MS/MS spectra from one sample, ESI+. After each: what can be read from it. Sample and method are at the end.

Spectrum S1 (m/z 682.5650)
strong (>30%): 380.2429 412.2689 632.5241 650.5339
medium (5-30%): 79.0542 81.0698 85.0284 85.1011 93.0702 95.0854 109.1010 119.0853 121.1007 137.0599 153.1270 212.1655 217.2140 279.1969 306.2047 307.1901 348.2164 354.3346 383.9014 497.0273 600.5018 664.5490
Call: Small ions: 121.1007 C9H13+, 119.0853 C9H11+, 109.1010 C8H13+, 95.0854 C7H11+, 93.0702 C7H9+, 85.1011 C6H13+, 85.0284 C4H5O2+, 81.0698 C6H9+, 79.0542 C6H7+. Candidate ion formulas, none certain: C40H76NO7+ 0.16. tR 10.5 min.

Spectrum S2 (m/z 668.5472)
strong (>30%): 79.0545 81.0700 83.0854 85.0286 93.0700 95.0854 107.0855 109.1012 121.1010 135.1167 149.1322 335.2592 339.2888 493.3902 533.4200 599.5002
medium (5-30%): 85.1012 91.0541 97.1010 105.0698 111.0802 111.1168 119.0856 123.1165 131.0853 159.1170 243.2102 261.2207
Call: Ion formula probably C39H74NO7+. tR 10.5 min.
Peaks: 79.0545: C6H7+ | 81.0700: C6H9+ | 83.0854: C6H11+ | 85.0286: C4H5O2+ | 85.1012: C6H13+ | 91.0541: C7H7+ | 93.0700: C7H9+ | 95.0854: C7H11+ | 97.1010: C7H13+ | 105.0698: C8H9+ | 107.0855: C8H11+ | 109.1012: C8H13+ | 111.0802: C7H11O+ | 111.1168: C8H15+ | 119.0856: C9H11+ | 121.1010: C9H13+ | 123.1165: C9H15+ | 131.0853: C10H11+ | 135.1167: C10H15+ | 149.1322: C11H17+ | 159.1170: C12H15+ | 243.2102: C18H27+ | 261.2207: C18H29O+ | 335.2592: C21H35O3+ | 339.2888: C21H39O3+ | 493.3902: C30H53O5+ loss of C9H21NO2

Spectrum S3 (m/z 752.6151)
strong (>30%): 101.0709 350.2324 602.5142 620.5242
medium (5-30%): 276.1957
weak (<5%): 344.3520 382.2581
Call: Small ions: 101.0709 C4H9N2O+. Candidate ion formulas, none certain: C43H82N3O7+ 0.09. tR 10.5 min.

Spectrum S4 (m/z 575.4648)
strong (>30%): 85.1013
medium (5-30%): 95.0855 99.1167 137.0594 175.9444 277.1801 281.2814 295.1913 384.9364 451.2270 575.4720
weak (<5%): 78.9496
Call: Small ions: 99.1167 C7H15+, 95.0855 C7H11+, 85.1013 C6H13+. Candidate ion formulas, none certain: C36H63O5+ 0.43; C34H64NaO5+ 0.08. tR 10.5 min.

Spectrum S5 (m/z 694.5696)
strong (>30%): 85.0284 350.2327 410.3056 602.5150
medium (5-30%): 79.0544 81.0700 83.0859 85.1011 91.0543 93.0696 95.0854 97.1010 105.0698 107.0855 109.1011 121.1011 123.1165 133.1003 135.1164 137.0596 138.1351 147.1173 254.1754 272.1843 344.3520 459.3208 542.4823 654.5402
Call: Small ions: 147.1173 C11H15+, 135.1164 C10H15+, 133.1003 C10H13+, 123.1165 C9H15+, 121.1011 C9H13+, 109.1011 C8H13+, 107.0855 C8H11+, 105.0698 C8H9+, 97.1010 C7H13+, 95.0854 C7H11+, 93.0696 C7H9+, 91.0543 C7H7+, 85.1011 C6H13+, 85.0284 C4H5O2+, 83.0859 C6H11+, 81.0700 C6H9+, 79.0544 C6H7+. tR 10.6 min.

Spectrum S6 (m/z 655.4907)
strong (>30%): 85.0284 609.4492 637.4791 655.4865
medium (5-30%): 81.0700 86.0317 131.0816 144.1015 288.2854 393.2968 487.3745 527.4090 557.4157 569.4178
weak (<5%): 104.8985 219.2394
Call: Losses from the precursor: H2O to 637.4791, C2H6O to 609.4492. Small ions: 85.0284 C4H5O2+, 81.0700 C6H9+. Candidate ion formulas, none certain: C36H67N2O8+ 0.46. tR 10.6 min.

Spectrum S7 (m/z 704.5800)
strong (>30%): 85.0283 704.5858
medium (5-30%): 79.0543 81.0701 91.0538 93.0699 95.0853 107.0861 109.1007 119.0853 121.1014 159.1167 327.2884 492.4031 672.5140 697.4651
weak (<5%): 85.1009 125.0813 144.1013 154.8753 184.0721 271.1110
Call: Ion formula probably C43H78NO6+. Estimated probability 0.61. tR 10.7 min.
Peaks: 79.0543: C6H7+ | 81.0701: C6H9+ | 85.0283: C4H5O2+ | 85.1009: C6H13+ | 91.0538: C7H7+ | 93.0699: C7H9+ | 95.0853: C7H11+ | 107.0861: C8H11+ | 109.1007: C8H13+ | 119.0853: C9H11+ | 121.1014: C9H13+ | 159.1167: C12H15+ | 327.2884: C20H39O3+ | 492.4031: C30H54NO4+ | 704.5858: C43H78NO6+ precursor

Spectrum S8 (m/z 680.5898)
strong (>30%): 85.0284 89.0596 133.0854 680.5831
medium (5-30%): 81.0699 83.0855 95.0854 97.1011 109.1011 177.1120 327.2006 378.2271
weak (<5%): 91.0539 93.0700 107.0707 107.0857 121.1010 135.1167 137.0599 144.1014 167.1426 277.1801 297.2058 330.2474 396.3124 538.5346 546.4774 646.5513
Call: Small ions: 135.1167 C10H15+, 121.1010 C9H13+, 109.1011 C8H13+, 107.0857 C8H11+, 97.1011 C7H13+, 95.0854 C7H11+, 93.0700 C7H9+, 89.0596 C4H9O2+, 85.0284 C4H5O2+, 83.0855 C6H11+, 81.0699 C6H9+. Possible markers: 89.0596 (polyethylene glycol unit). tR 10.7 min.

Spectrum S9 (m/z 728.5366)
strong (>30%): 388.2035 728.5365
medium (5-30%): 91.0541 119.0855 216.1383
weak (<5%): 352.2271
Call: Small ions: 119.0855 C9H11+, 91.0541 C7H7+. Candidate ion formulas, none certain: C44H75NO5P+ 0.12. tR 10.7 min.

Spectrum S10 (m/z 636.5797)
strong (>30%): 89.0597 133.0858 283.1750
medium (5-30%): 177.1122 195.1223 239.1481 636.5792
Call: Ion formula probably C36H78NO7+. Estimated probability 0.68. tR 10.8 min.
Peaks: 195.1223: C8H19O5+ | 239.1481: C10H23O6+ | 283.1750: C12H27O7+ | 636.5792: C36H78NO7+ precursor
Possible structures for C36H74O7 [M+NH4]+ (probability): 0.09 CCCCCCCCCCCCOCCOCCOCCOCCOCCOCCOCCCCCCCCCCCC | 0.08 CCCCCCCCCCCCCCCCCCCCCCCCOCCOCCOCCOCCOCCOCCO (in silico) | 0.83 something else

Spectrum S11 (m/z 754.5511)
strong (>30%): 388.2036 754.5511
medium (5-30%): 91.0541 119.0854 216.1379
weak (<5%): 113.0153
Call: Small ions: 119.0854 C9H11+, 91.0541 C7H7+. tR 10.8 min.

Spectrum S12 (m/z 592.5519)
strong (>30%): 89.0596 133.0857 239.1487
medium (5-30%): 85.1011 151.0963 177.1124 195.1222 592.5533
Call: C34H74NO6+; most likely C34H70O6 as [M+NH4]+. No structure assigned. Estimated probability 0.75. tR 10.9 min.
Peaks: 85.1011: C6H13+ | 151.0963: C6H15O4+ | 195.1222: C8H19O5+ | 239.1487: C10H23O6+ | 592.5533: C34H74NO6+ precursor
Possible structures for C34H70O6 [M+NH4]+ (probability): 0.12 CCCCCCCCCCCCCCCCCCCCCCCCOCCOCCOCCOCCOCCO (in silico) | 0.12 CCCCCCCCCCCCOCCOCCOCCOCCOCCOCCCCCCCCCCCC | 0.76 something else

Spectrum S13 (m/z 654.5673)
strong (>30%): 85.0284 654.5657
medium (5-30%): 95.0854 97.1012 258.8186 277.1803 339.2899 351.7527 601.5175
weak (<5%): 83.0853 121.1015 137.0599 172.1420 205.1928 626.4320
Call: Ion formula probably C39H76NO6+. tR 10.9 min.
Peaks: 83.0853: C6H11+ | 85.0284: C4H5O2+ | 95.0854: C7H11+ | 97.1012: C7H13+ | 121.1015: C9H13+ | 137.0599: C8H9O2+ | 277.1803: C17H25O3+ | 339.2899: C21H39O3+ | 601.5175: C39H69O4+ loss of 2 H2O + NH3 | 654.5657: C39H76NO6+ precursor

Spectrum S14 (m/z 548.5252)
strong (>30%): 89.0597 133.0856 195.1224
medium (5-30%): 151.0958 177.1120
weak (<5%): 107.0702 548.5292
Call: Ion formula probably C32H70NO5+. Estimated probability 0.56. tR 11.0 min.
Peaks: 107.0702: C4H11O3+ | 151.0958: C6H15O4+ | 195.1224: C8H19O5+ | 548.5292: C32H70NO5+ precursor
Possible structures for C32H66O5 [M+NH4]+ (probability): 0.15 CCCCCCCCCCCCCCCCCCCCCCCCOCCOCCOCCOCCO (in silico) | 0.85 something else

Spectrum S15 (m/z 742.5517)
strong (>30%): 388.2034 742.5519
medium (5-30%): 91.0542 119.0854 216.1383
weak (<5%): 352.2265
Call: Small ions: 119.0854 C9H11+, 91.0542 C7H7+. Candidate ion formulas, none certain: C45H77NO5P+ 0.10. tR 11.2 min.

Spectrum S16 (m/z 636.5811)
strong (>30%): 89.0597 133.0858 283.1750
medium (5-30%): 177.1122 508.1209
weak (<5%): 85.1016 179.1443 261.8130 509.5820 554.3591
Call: Tentatively CCCCCCCCCCCCCCCCCCOCCOCCOCCOCCOCCOCCOCCCCCC or a related isomer (C36H74O7, [M+NH4]+). Likely class: Organooxygen compounds. Estimated probability 0.52. tR 11.3 min.
Peaks: 85.1016: C6H13+ | 283.1750: C12H27O7+
Possible structures for C36H74O7 [M+NH4]+ (probability): 0.30 CCCCCCCCCCCCOCCOCCOCCOCCOCCOCCOCCCCCCCCCCCC | 0.03 CCCCCCCCCCCCCCCCCCOCCOCCOCCOCCOCCOCCOCCCCCC | 0.67 something else

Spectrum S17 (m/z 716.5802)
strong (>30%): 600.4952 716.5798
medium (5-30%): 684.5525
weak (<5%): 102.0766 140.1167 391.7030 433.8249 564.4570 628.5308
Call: Ion formula probably C42H79NNaO6+. Another ion of the same compound would help confirm this. Estimated probability 0.77. tR 11.4 min.
Peaks: 564.4570: C32H63NNaO5+ loss of C10H16O | 600.4952: C36H67NNaO4+ loss of C6H12O2 | 684.5525: C41H75NNaO5+ loss of CH4O | 716.5798: C42H79NNaO6+ precursor

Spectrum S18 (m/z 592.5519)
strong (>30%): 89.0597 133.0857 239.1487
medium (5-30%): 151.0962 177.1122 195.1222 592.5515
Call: C34H74NO6+; most likely C34H70O6 as [M+NH4]+. No structure assigned. Estimated probability 0.74. tR 11.5 min.
Peaks: 151.0962: C6H15O4+ | 195.1222: C8H19O5+ | 239.1487: C10H23O6+ | 592.5515: C34H74NO6+ precursor
Possible structures for C34H70O6 [M+NH4]+ (probability): 0.12 CCCCCCCCCCCCCCCCCCCCCCCCOCCOCCOCCOCCOCCO (in silico) | 0.12 CCCCCCCCCCCCOCCOCCOCCOCCOCCOCCCCCCCCCCCC | 0.76 something else

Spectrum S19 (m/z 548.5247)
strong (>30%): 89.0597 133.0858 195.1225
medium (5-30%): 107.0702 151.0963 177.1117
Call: Ion formula probably C32H70NO5+. Estimated probability 0.56. tR 11.6 min.
Peaks: 107.0702: C4H11O3+ | 151.0963: C6H15O4+ | 195.1225: C8H19O5+
Possible structures for C32H66O5 [M+NH4]+ (probability): 0.15 CCCCCCCCCCCCCCCCCCCCCCCCOCCOCCOCCOCCO (in silico) | 0.85 something else

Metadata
Sample origin: Tunicata
Acquired on: 6545 Q-TOF LC/MS
Preparation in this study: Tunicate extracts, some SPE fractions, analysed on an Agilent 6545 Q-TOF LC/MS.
Material: tunicate
Method: Agilent 6545 Q-TOF LC/MS
Data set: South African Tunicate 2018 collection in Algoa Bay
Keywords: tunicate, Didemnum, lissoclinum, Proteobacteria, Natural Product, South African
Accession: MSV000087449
